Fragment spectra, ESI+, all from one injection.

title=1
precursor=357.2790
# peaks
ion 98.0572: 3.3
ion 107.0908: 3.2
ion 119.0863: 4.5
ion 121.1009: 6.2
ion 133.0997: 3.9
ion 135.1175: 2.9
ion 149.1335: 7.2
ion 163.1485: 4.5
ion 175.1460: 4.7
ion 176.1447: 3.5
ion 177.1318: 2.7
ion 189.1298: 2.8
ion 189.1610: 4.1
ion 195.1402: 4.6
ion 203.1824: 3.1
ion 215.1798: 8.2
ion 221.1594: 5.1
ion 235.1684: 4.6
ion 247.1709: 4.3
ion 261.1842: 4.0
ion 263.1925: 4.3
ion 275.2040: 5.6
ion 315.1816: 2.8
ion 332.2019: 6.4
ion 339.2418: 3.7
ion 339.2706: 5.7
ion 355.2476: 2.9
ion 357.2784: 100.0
The ion is C24H37O2+. Retention 5.4 min.

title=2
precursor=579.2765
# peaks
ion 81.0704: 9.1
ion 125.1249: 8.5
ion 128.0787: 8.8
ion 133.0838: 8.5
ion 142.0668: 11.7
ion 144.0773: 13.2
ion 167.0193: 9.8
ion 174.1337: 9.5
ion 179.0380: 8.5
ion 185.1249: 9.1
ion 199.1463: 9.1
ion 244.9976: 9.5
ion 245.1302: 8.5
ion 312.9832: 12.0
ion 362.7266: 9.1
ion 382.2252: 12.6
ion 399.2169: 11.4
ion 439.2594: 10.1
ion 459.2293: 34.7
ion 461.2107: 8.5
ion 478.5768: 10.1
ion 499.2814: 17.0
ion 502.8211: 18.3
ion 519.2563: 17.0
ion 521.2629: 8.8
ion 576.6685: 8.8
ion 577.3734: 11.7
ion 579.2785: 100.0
Tentative composition C28H44NaO11+. This scan alone may not settle the call. Retention 5.4 min.

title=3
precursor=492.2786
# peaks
ion 81.0668: 11.8
ion 91.0534: 7.4 = C7H7+
ion 95.0836: 9.3
ion 109.1001: 8.7 = C8H13+
ion 119.0853: 27.8 = C9H11+
ion 133.0999: 10.1 = C10H13+
ion 173.1288: 14.9
ion 175.1484: 100.0 = C13H19+
ion 176.1535: 20.3
ion 235.1693: 9.1 = C15H23O2+
ion 353.2289: 8.2
ion 355.2141: 12.6 = C22H29NO3+•
ion 415.2321: 51.5 = C21H35O8+ (C2H7NO2 lost)
ion 416.2379: 20.3
ion 418.2585: 8.2
ion 419.1808: 8.5
ion 420.1853: 7.8 = C18H30NO10+ (C5H12 lost)
ion 421.1305: 23.7
ion 424.1904: 7.7
ion 426.1345: 23.7
ion 427.1498: 7.7
ion 435.2341: 10.9
ion 442.1879: 12.1
ion 444.1498: 48.7
ion 445.1498: 12.4
ion 446.1468: 12.7
ion 448.1726: 9.3
ion 449.1528: 10.0
Likely formula C23H38O10 ([M+NH4]+, ion C23H42NO10+). This scan alone may not settle the call. Retention 5.4 min.

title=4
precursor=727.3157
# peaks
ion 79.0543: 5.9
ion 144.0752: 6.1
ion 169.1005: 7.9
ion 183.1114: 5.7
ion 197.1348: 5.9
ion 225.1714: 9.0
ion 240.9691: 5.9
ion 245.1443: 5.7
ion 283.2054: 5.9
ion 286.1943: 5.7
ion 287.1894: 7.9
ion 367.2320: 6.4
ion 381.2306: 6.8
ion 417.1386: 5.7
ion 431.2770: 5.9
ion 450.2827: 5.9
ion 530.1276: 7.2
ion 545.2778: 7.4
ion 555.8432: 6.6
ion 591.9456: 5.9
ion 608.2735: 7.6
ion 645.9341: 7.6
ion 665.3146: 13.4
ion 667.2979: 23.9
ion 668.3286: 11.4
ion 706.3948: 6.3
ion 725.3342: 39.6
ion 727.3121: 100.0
Tentative composition C33H52NaO16+. This scan alone may not settle the call. Retention 5.4 min.

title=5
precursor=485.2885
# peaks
ion 83.0838: 3.1
ion 117.0909: 6.3 = C6H13O2+
ion 123.0839: 3.1
ion 155.0110: 14.4
ion 157.0604: 3.1
ion 173.0194: 3.6
ion 179.1746: 3.6
ion 239.2325: 3.5
ion 243.1791: 3.5
ion 247.0556: 4.4 = C6H16O8P+
ion 280.9933: 4.1
ion 313.2739: 100.0 = C19H37O3+
ion 314.2763: 10.4
ion 357.0573: 2.8
ion 393.2514: 5.9
ion 401.1712: 10.7
ion 405.1343: 3.4
ion 417.2356: 3.6
ion 419.1769: 18.3
ion 432.2774: 3.1
ion 437.1889: 6.5
ion 442.1921: 7.5
ion 449.2830: 3.5
ion 450.2644: 6.1
ion 460.1638: 3.2
ion 482.2603: 4.7
ion 483.2593: 5.1
ion 483.3094: 5.9
Likely the lipid LPG 16:0 (C22H45O9P, [M+H]+). Retention 5.5 min.

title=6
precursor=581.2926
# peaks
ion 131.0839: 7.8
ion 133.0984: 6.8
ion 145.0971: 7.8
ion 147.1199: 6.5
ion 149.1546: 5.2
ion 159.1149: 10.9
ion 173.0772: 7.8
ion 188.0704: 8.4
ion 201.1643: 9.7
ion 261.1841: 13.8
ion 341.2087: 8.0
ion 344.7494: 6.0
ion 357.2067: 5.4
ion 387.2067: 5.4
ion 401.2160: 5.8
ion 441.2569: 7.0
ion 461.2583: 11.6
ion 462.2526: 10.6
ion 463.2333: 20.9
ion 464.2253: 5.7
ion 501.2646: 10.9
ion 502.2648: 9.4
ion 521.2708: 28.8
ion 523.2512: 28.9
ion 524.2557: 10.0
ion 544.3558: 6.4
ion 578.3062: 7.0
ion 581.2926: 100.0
Tentative composition C28H46NaO11+. This scan alone may not settle the call. Retention 5.5 min.

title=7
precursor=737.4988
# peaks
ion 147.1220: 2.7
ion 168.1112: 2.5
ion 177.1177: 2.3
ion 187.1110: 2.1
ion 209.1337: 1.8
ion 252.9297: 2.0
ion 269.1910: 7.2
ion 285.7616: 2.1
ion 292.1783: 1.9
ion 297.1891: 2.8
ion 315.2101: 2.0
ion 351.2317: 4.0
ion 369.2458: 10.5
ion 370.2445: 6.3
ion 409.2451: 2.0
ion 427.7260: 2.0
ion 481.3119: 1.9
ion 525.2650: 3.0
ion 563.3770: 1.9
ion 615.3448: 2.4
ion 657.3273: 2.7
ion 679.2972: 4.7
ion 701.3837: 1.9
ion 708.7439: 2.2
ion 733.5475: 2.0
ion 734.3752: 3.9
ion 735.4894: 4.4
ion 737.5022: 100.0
Tentative composition C36H74NaO13+. Another ion of the same compound would help confirm this. Retention 5.5 min.

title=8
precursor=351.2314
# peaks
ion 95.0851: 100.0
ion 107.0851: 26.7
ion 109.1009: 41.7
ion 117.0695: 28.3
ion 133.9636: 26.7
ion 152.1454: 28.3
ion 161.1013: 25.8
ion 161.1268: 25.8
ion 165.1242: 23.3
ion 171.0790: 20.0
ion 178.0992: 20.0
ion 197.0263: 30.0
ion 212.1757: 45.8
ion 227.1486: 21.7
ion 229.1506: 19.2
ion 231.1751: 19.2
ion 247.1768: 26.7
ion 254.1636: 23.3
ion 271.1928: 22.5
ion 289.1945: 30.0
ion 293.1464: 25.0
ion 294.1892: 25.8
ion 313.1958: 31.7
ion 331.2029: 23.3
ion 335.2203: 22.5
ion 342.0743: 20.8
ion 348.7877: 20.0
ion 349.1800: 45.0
Tentative composition C24H31O2+. Retention 5.5 min.

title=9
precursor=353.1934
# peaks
ion 81.0688: 1.2 = C6H9+
ion 95.0851: 3.6 = C7H11+
ion 123.1166: 0.9 = C9H15+
ion 129.0972: 1.1
ion 132.8683: 0.8
ion 151.1467: 3.5 = C11H19+
ion 185.0887: 0.8
ion 189.1580: 0.8
ion 215.1611: 0.8
ion 215.1769: 0.8
ion 216.9359: 1.1
ion 225.1014: 0.8
ion 230.1417: 1.1
ion 233.1511: 3.7 = C13H22NaO2+
ion 237.1521: 1.2
ion 244.0189: 1.0
ion 265.8225: 1.6
ion 271.1931: 1.1
ion 288.9285: 0.8
ion 293.1740: 13.1 = C17H25O4+ (H5NaO2 lost)
ion 294.1770: 2.2
ion 310.2087: 1.1
ion 311.1531: 0.8
ion 343.6678: 0.9
ion 347.1779: 0.8
ion 350.0064: 1.0
ion 351.2127: 9.9
ion 353.1934: 100.0 = C17H30NaO6+ precursor
The ion is C17H30NaO6+. This scan alone may not settle the call. Retention 5.6 min.

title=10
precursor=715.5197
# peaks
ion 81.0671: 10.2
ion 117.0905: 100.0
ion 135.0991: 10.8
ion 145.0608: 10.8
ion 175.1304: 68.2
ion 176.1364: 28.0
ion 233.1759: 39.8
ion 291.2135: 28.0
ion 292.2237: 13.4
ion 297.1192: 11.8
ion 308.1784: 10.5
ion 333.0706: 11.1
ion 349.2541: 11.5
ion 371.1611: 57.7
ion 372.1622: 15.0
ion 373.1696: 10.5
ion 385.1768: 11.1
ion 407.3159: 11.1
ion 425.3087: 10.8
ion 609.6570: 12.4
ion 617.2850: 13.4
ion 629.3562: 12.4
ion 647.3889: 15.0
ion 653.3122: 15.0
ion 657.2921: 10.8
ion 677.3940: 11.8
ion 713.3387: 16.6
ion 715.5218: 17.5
Likely formula C36H74O13 ([M+H]+, ion C36H75O13+). Retention 5.6 min.

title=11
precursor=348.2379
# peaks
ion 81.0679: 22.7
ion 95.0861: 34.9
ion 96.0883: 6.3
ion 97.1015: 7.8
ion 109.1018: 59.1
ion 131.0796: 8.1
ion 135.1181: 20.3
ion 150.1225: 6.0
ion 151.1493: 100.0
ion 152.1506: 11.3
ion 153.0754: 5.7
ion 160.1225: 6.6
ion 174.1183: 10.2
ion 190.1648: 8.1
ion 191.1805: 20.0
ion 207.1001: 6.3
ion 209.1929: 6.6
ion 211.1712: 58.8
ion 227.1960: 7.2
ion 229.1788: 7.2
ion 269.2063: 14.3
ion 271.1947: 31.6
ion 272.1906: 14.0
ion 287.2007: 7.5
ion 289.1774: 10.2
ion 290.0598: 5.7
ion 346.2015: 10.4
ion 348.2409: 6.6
The ion is C17H34NO6+. This scan alone may not settle the call. Retention 5.6 min.

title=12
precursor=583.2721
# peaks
ion 111.0794: 2.1 = C7H11O+
ion 119.0854: 5.1 = C9H11+
ion 131.0865: 2.7
ion 135.1206: 2.3
ion 145.1023: 3.9
ion 147.1159: 6.3 = C11H15+
ion 157.1028: 3.0
ion 159.1171: 4.3 = C12H15+
ion 172.1232: 2.3
ion 174.1353: 2.1
ion 201.1637: 23.7 = C15H21+
ion 202.1681: 4.1
ion 219.1749: 2.4 = C15H23O+
ion 261.1896: 2.3
ion 327.2006: 2.1 = C14H31O8+
ion 343.1916: 6.1
ion 403.2077: 5.2 = C21H32NaO6+
ion 404.2082: 2.2
ion 461.2552: 7.9 = C19H41O12+
ion 463.2279: 9.1 = C23H36NaO8+
ion 464.2274: 2.3
ion 521.2712: 6.0 = C26H42NaO9+ (CH2O3 lost)
ion 523.2501: 25.2 = C25H40NaO10+ (C2H4O2 lost)
ion 524.2573: 8.5
ion 558.0162: 2.4
ion 577.8713: 2.0
ion 581.2952: 24.2
ion 583.2714: 100.0 = C27H44NaO12+ precursor
Likely formula C27H44O12 ([M+Na]+, ion C27H44NaO12+). Retention 5.6 min.

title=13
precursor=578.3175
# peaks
ion 91.0529: 5.3
ion 93.0687: 5.5 = C7H9+
ion 109.1026: 4.1
ion 117.0678: 13.0
ion 119.0859: 12.8 = C9H11+
ion 131.0871: 6.9
ion 133.1001: 6.5 = C10H13+
ion 135.1152: 7.9
ion 145.1016: 21.5 = C11H13+
ion 146.1050: 6.2
ion 147.1172: 6.9 = C11H15+
ion 159.1196: 11.2
ion 173.1281: 8.8
ion 201.1642: 100.0 = C15H21+
ion 202.1663: 17.3
ion 261.1830: 32.7 = C17H25O2+
ion 341.2202: 5.1
ion 381.2376: 4.7
ion 403.2080: 6.5
ion 439.2709: 4.8
ion 441.2591: 7.1
ion 461.2527: 5.2 = C26H37O7+
ion 463.2435: 4.8
ion 499.2902: 4.0
ion 501.2697: 61.2 = C25H41O10+ (C2H7NO2 lost)
ion 502.2719: 13.2
ion 521.2782: 5.3
ion 575.3846: 4.5
Tentative composition C27H48NO12+. Retention 5.6 min.

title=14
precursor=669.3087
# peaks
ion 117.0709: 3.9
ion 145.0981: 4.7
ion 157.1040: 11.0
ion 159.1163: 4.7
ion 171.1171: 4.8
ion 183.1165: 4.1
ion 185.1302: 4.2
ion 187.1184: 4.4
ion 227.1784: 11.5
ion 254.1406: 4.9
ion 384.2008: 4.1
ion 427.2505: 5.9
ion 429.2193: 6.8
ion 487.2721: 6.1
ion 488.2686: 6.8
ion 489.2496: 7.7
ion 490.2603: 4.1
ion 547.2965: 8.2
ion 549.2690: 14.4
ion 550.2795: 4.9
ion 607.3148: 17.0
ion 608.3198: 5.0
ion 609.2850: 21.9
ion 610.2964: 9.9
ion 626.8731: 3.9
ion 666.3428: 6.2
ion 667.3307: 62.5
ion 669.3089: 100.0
Tentative composition C31H50NaO14+. This scan alone may not settle the call. Retention 5.6 min.

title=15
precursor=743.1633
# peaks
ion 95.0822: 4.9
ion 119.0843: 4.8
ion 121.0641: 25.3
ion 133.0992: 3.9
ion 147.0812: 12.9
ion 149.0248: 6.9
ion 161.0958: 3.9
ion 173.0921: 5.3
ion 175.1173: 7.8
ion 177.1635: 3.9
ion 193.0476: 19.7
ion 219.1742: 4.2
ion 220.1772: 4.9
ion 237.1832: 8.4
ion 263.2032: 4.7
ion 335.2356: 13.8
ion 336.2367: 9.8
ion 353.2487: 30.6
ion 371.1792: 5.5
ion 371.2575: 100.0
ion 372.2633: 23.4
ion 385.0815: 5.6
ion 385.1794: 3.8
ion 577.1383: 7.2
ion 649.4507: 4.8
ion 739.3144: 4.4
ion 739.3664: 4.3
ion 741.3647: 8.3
Tentative composition C38H31O16+. This scan alone may not settle the call. Much of the strong signal is not assigned to this ion. Retention 5.6 min.

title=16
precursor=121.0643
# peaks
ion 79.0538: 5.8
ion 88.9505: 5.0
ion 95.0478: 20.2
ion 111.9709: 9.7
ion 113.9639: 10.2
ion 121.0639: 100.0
Tentative composition C8H9O+. May be an in-source fragment. Retention 5.6 min.

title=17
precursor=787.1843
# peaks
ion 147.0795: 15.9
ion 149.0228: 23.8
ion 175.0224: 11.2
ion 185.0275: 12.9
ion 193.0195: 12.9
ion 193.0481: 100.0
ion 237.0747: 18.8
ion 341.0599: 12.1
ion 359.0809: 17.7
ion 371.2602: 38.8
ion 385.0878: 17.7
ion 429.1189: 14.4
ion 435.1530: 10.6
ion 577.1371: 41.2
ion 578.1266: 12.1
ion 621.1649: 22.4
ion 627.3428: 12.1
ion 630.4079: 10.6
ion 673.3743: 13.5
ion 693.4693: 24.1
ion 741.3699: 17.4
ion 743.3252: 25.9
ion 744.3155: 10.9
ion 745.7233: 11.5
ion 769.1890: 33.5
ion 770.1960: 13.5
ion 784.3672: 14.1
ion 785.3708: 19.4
Tentative composition C40H35O17+. Retention 5.6 min.

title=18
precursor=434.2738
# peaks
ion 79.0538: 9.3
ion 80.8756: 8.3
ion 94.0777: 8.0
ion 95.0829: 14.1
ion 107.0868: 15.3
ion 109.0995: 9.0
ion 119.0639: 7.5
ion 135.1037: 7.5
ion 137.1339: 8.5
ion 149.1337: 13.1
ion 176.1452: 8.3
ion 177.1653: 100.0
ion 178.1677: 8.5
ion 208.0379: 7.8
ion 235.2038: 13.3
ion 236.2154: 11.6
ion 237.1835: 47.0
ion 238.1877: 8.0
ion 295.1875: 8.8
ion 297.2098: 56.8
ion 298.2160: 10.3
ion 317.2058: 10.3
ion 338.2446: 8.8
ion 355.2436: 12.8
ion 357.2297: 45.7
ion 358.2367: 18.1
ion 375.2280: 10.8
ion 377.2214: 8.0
Tentative composition C21H40NO8+. This scan alone may not settle the call. Retention 5.7 min.

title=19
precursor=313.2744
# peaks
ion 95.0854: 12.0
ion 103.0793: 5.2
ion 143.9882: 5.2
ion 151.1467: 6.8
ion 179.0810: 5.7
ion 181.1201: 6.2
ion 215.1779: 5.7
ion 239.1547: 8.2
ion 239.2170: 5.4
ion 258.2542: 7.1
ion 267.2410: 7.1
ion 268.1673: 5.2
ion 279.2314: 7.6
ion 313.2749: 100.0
Tentative composition C19H37O3+. Retention 5.7 min.

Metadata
Organism or sample type: Homo sapiens
Acquired on: maXis impact HD
Sample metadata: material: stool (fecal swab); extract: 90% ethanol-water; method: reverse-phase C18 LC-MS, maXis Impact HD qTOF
Study: American Gut Phase 1 - Metabolomics
Keywords: human, stool, fecal, metabolome
MassIVE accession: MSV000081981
